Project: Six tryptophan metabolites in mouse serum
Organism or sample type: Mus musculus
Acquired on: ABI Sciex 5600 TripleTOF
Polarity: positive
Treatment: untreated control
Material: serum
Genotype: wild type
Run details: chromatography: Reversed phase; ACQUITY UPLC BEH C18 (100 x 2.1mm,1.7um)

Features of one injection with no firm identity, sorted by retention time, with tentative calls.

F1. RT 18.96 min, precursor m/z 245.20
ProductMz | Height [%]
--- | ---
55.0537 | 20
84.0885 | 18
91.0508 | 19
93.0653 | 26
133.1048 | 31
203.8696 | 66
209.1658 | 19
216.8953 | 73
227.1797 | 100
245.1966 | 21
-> Likely inorganic or metal-containing ion. This scan alone may not settle the call. Confidence 0.78.

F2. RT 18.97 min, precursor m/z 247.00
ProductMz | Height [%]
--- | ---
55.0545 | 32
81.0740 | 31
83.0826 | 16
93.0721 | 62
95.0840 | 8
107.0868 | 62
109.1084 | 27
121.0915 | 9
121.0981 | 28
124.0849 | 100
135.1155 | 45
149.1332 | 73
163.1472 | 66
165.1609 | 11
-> Likely inorganic or metal-containing ion. This scan alone may not settle the call. Confidence 0.78.

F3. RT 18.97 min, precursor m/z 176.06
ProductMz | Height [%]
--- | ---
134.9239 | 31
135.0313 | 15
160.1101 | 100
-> Likely inorganic or metal-containing ion. This scan alone may not settle the call. Confidence 0.78.

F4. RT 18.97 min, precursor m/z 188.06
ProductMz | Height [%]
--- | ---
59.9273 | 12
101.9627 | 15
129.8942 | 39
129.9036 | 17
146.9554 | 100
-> Likely inorganic or metal-containing ion. This scan alone may not settle the call. Confidence 0.78.

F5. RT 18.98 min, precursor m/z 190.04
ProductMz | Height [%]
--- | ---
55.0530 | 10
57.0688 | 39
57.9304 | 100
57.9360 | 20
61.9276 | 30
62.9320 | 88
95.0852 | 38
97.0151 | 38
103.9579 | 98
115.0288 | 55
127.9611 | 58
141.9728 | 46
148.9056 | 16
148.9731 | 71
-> Likely inorganic or metal-containing ion. This scan alone may not settle the call. Confidence 0.78.

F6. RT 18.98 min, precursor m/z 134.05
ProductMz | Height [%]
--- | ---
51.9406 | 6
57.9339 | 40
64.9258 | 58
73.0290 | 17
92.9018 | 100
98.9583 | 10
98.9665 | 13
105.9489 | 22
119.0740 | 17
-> Likely inorganic or metal-containing ion. Confidence 0.80.

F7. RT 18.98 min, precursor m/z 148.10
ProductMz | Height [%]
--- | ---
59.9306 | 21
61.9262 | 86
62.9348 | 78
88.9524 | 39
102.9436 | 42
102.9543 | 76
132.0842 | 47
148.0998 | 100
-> Likely inorganic or metal-containing ion. This scan alone may not settle the call. Confidence 0.78.

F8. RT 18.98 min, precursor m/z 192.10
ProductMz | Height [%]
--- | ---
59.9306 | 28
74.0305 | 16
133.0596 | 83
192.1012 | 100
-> Likely inorganic or metal-containing ion. This scan alone may not settle the call. Confidence 0.78.

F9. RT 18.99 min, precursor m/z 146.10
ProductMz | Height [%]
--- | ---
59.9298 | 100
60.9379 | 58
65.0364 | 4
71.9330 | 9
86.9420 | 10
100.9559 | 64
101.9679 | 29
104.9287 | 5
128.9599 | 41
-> Likely inorganic or metal-containing ion. Confidence 0.80.

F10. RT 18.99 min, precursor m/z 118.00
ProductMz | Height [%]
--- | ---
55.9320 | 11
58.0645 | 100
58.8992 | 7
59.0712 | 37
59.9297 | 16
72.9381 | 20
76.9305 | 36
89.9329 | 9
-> Likely inorganic or metal-containing ion. This scan alone may not settle the call. Confidence 0.78.

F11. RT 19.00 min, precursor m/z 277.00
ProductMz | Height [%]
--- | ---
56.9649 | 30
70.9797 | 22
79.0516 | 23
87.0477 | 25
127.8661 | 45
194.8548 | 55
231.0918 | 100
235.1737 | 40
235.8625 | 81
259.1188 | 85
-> Likely inorganic or metal-containing ion. This scan alone may not settle the call. Confidence 0.78.

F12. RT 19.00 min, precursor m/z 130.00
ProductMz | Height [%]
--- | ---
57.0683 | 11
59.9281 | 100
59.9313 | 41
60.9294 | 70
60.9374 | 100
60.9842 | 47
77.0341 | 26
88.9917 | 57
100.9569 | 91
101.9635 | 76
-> Likely inorganic or metal-containing ion. Confidence 0.80.

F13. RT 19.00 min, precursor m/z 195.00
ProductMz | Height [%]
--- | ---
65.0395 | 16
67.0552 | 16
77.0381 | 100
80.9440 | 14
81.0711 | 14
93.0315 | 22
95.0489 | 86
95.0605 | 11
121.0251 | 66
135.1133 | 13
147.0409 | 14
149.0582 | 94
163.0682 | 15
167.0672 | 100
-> No confident match or formula.

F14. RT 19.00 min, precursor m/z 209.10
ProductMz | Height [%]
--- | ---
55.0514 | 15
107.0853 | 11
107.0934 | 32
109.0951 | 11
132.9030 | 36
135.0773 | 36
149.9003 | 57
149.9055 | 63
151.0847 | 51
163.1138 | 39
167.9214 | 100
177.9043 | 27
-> Likely inorganic or metal-containing ion. This scan alone may not settle the call. Confidence 0.78.

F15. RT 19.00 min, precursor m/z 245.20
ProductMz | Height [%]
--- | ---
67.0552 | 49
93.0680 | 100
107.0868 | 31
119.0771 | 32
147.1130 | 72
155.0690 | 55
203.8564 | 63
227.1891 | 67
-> Likely inorganic or metal-containing ion. This scan alone may not settle the call. Confidence 0.78.

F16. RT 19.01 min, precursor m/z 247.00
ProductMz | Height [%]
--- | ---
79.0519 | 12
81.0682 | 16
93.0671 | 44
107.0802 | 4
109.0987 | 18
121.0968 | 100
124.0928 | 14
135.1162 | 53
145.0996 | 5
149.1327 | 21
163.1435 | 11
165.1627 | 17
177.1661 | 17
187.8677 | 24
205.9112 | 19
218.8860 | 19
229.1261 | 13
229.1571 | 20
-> Likely inorganic or metal-containing ion. This scan alone may not settle the call. Confidence 0.78.

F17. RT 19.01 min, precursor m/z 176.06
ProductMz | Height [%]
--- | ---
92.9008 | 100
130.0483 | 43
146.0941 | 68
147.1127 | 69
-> Likely inorganic or metal-containing ion. This scan alone may not settle the call. Confidence 0.78.

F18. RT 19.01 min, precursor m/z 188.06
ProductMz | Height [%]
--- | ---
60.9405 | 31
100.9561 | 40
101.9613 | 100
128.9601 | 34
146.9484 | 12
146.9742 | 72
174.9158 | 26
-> Likely inorganic or metal-containing ion. This scan alone may not settle the call. Confidence 0.78.

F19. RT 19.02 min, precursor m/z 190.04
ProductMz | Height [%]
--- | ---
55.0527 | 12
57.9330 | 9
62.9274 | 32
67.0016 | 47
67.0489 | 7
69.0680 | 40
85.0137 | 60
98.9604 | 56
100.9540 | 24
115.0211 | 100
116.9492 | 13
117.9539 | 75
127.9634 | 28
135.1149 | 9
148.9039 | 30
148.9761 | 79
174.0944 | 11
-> Likely inorganic or metal-containing ion. This scan alone may not settle the call. Confidence 0.78.

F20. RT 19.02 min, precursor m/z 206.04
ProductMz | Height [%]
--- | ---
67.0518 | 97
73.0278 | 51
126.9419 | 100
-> Likely inorganic or metal-containing ion. This scan alone may not settle the call. Confidence 0.78.

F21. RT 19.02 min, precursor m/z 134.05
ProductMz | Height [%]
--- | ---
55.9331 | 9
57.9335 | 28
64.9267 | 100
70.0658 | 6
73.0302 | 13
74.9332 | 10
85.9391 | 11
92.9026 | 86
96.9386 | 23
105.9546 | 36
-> Likely inorganic or metal-containing ion. Confidence 0.80.

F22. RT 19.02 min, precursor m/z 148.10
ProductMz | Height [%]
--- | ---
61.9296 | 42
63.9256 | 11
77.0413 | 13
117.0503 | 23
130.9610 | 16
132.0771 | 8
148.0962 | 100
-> Likely inorganic or metal-containing ion. This scan alone may not settle the call. Confidence 0.78.
